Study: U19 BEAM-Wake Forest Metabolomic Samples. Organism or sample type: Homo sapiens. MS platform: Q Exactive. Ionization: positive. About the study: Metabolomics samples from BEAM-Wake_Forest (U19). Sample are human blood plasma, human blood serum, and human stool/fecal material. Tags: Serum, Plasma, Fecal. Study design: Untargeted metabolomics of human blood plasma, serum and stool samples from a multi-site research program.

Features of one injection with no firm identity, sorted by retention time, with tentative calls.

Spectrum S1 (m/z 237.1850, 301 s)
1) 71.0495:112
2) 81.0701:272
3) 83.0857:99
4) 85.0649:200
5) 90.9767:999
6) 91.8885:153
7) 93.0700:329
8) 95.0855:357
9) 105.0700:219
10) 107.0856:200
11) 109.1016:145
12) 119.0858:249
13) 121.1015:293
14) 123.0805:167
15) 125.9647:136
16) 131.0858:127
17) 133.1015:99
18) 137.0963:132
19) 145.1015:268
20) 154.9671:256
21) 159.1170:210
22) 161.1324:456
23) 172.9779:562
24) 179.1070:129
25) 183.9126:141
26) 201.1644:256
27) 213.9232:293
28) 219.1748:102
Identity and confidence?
Composition C15H25O2+; not identified further. Estimated probability 1.00.
Fragment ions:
- 71.0495: C4H7O+
- 81.0701: C6H9+
- 83.0857: C6H11+
- 85.0649: C5H9O+
- 93.0700: C7H9+
- 95.0855: C7H11+
- 105.0700: C8H9+
- 107.0856: C8H11+
- 109.1016: C8H13+
- 119.0858: C9H11+
- 121.1015: C9H13+
- 123.0805: C8H11O+
- 133.1015: C10H13+
- 137.0963: C9H13O+
- 159.1170: C12H15+ loss of C3H10O2
- 161.1324: C12H17+ loss of C3H8O2
- 179.1070: C11H15O2+ loss of C4H10
- 201.1644: C15H21+ loss of 2 H2O
- 219.1748: C15H23O+ loss of H2O

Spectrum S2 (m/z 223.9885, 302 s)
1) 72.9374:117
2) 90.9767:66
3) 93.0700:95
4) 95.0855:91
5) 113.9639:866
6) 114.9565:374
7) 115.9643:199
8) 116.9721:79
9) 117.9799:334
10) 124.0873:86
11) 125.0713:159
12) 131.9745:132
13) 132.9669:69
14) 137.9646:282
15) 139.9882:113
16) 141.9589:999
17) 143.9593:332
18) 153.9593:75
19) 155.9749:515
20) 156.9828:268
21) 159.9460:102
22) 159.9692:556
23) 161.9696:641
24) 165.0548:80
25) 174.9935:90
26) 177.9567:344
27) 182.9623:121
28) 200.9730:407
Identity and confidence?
Reads as inorganic or metal-containing ion. Estimated probability 0.80.

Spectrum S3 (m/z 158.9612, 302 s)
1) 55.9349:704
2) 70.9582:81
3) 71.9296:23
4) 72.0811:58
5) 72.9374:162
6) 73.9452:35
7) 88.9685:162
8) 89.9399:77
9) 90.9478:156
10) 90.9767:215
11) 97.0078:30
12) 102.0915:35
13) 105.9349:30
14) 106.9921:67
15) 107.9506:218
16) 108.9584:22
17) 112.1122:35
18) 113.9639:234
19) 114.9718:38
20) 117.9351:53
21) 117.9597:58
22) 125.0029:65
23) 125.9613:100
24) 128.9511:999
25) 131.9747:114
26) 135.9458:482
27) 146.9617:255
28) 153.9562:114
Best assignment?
Reads as inorganic or metal-containing ion. Estimated probability 0.80.

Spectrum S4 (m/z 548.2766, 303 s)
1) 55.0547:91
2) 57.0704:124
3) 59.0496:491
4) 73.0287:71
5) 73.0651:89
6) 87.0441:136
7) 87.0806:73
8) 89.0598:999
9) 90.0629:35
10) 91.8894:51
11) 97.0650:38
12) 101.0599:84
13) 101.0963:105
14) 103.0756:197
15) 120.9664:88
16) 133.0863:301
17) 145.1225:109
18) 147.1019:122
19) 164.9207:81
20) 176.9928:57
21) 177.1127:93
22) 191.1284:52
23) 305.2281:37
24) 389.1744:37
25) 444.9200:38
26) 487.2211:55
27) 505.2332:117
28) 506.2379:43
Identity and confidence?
Tentatively the lipid LPE 22:6 (C27H44NO7P, [M+Na]+). Estimated probability 0.57.
Fragment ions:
- 55.0547: C4H7+
- 57.0704: C4H9+
- 59.0496: C3H7O+
- 73.0287: C3H5O2+
- 73.0651: C4H9O+
- 87.0441: C4H7O2+
- 87.0806: C5H11O+
- 101.0599: C5H9O2+
- 101.0963: C6H13O+
- 103.0756: C5H11O2+
- 145.1225: C8H17O2+
- 147.1019: C7H15O3+
- 176.9928: C3H7NaO5P+
- 191.1284: C9H19O4+
- 505.2332: C25H39NaO7P+ loss of C2H5N

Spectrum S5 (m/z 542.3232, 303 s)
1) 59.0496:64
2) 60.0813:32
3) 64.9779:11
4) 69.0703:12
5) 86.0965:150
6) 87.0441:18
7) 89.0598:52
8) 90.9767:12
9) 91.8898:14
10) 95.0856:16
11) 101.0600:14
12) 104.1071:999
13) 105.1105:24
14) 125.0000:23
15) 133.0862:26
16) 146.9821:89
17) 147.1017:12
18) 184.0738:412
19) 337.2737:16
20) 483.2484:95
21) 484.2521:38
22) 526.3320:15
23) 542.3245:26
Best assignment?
Probably LPC 20:5, C28H48NO7P, as [M+H]+. Estimated probability 0.77.
Fragment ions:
- 59.0496: C3H7O+
- 86.0965: C5H12N+
- 104.1071: C5H14NO+
- 184.0738: C5H15NO4P+
- 542.3245: C28H49NO7P+ precursor

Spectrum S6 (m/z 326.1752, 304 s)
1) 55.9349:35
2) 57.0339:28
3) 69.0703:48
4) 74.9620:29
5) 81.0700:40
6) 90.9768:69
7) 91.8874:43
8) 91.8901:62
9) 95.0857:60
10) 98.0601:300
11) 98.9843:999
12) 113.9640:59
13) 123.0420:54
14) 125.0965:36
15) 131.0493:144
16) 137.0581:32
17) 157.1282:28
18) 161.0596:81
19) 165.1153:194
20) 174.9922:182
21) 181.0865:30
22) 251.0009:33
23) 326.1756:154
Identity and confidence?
Composition C20H24NO3+; not identified further. This scan alone may not settle the call. Much of the strong signal is not assigned to this ion.

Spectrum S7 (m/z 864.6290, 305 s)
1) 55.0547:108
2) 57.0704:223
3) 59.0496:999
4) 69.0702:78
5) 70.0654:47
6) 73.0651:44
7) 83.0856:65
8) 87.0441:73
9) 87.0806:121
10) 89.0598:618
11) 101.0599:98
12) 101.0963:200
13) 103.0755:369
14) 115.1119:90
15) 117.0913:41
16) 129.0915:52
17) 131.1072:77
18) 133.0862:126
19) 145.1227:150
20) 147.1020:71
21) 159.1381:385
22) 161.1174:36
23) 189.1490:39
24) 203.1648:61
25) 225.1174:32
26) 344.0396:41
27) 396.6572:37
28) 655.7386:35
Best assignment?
Ion formula probably C42H90NO16+. Estimated probability 0.59.
Fragment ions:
- 55.0547: C4H7+
- 57.0704: C4H9+
- 59.0496: C3H7O+
- 69.0702: C5H9+
- 73.0651: C4H9O+
- 83.0856: C6H11+
- 87.0441: C4H7O2+
- 87.0806: C5H11O+
- 89.0598: C4H9O2+
- 101.0599: C5H9O2+
- 101.0963: C6H13O+
- 103.0755: C5H11O2+
- 115.1119: C7H15O+
- 117.0913: C6H13O2+
- 129.0915: C7H13O2+
- 131.1072: C7H15O2+
- 133.0862: C6H13O3+
- 145.1227: C8H17O2+
- 147.1020: C7H15O3+
- 159.1381: C9H19O2+
- 203.1648: C11H23O3+

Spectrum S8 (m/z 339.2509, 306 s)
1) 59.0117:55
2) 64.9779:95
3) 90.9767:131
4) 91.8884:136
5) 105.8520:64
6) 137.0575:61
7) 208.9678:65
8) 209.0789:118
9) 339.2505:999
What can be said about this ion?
Composition C18H36NaO4+; not identified further. This scan alone may not settle the call.
